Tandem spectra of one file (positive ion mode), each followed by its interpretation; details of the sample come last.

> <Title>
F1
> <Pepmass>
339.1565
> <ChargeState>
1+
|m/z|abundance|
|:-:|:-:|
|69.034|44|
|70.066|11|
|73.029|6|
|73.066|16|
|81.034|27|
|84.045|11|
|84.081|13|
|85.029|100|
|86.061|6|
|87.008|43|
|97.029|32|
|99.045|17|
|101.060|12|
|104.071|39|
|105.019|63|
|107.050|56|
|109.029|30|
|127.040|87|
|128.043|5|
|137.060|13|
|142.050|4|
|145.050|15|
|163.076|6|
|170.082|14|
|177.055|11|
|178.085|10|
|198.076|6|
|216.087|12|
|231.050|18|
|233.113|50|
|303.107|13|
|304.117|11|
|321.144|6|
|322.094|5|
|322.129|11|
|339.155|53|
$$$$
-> Best ion formula, uncertain: C16H23N2O6+. This scan alone may not settle the call. (p = 0.87). It comes off at 273 s.
Peaks: 339.155 C16H23N2O6+ (precursor); 322.129 C16H20NO6+ (NH3 lost); 216.087 C9H14NO5+ (C7H9NO lost); 198.076 C9H12NO4+ (C7H11NO2 lost); 177.055 C10H9O3+ (C6H14N2O3 lost); 170.082 C8H12NO3+ (C8H11NO3 lost); 163.076 C10H11O2+ (C6H12N2O4 lost); 145.050 C6H9O4+ (C10H14N2O2 lost); 142.050 C6H8NO3+ (C10H15NO3 lost); 137.060 C8H9O2+; 127.040 C6H7O3+; 109.029 C6H5O2+; 107.050 C7H7O+; 105.019 C3H5O4+; 104.071 C4H10NO2+; 101.060 C5H9O2+; 99.045 C5H7O2+; 97.029 C5H5O2+; 87.008 C3H3O3+; 86.061 C4H8NO+; 85.029 C4H5O2+; 84.081 C5H10N+; 84.045 C4H6NO+; 81.034 C5H5O+; 73.066 C4H9O+; 73.029 C3H5O2+; 70.066 C4H8N+; 69.034 C4H5O+

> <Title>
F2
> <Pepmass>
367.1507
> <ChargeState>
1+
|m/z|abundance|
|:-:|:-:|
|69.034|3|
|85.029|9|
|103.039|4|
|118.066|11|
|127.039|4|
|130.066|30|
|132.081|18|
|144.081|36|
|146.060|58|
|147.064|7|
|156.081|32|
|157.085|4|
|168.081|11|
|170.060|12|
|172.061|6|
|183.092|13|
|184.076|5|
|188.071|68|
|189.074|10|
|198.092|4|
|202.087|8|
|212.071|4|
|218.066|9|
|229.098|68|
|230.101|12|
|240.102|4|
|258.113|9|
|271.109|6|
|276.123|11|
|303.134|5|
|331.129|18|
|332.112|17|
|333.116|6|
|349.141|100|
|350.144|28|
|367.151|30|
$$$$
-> Likely 1-beta-D-Glucopyranosyl-L-tryptophan, NC(Cc1cn(C2OC(CO)C(O)C(O)C2O)c2ccccc12)C(=O)O or a close isomer (C17H22N2O7, [M+H]+). (p = 0.75). It comes off at 273 s.
Structure candidates for C17H22N2O7 [M+H]+, most likely first: 0.11 1-beta-D-Glucopyranosyl-L-tryptophan, NC(Cc1cn(C2OC(CO)C(O)C(O)C2O)c2ccccc12)C(=O)O; 0.11 Tryptophan 2-C-mannoside, NC(Cc1c(C2OC(CO)C(O)C(O)C2O)[nH]c2ccccc12)C(=O)O; 0.78 other
Peaks: 367.151 C17H23N2O7+ (precursor); 349.141 C17H21N2O6+ (H2O lost); 271.109 C15H15N2O3+ (C2H8O4 lost); 229.098 C13H13N2O2+ (C4H10O5 lost); 218.066 C8H12NO6+ (C9H11NO lost); 202.087 C12H12NO2+ (C5H11NO5 lost); 198.092 C13H12NO+ (C4H11NO6 lost); 188.071 C11H10NO2+ (C6H13NO5 lost); 184.076 C12H10NO+ (C5H13NO6 lost); 183.092 C12H11N2+ (C5H12O7 lost); 172.061 C7H10NO4+ (C10H13NO3 lost); 170.060 C11H8NO+ (C6H15NO6 lost); 168.081 C12H10N+ (C5H13NO7 lost); 156.081 C11H10N+; 146.060 C9H8NO+; 144.081 C10H10N+; 132.081 C9H10N+; 130.066 C9H8N+; 127.039 C6H7O3+; 118.066 C8H8N+; 103.039 C4H7O3+; 85.029 C4H5O2+

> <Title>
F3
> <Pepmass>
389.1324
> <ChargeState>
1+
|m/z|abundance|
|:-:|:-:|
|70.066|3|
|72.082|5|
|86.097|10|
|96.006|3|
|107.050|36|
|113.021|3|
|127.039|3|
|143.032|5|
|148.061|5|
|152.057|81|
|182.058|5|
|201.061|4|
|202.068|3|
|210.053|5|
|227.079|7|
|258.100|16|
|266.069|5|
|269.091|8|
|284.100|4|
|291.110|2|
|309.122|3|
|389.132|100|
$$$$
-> Best ion formula, uncertain: C17H22N2NaO7+. This ion alone may not settle the call. (p = 0.62). It comes off at 274 s.
Peaks: 389.132 C17H22N2NaO7+ (precursor); 269.091 C13H14N2NaO3+ (C4H8O4 lost); 258.100 C11H16NO6+ (C6H6NNaO lost); 210.053 C11H9NNaO2+ (C6H13NO5 lost); 182.058 C10H9NNaO+; 152.057 C4H10NO5+; 148.061 C5H10NO4+; 143.032 C4H8NaO4+; 107.050 C7H7O+; 86.097 C5H12N+; 72.082 C4H10N+

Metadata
Species: Cyrtopodium glutiniferum
MS platform: Q Exactive Plus
Preparation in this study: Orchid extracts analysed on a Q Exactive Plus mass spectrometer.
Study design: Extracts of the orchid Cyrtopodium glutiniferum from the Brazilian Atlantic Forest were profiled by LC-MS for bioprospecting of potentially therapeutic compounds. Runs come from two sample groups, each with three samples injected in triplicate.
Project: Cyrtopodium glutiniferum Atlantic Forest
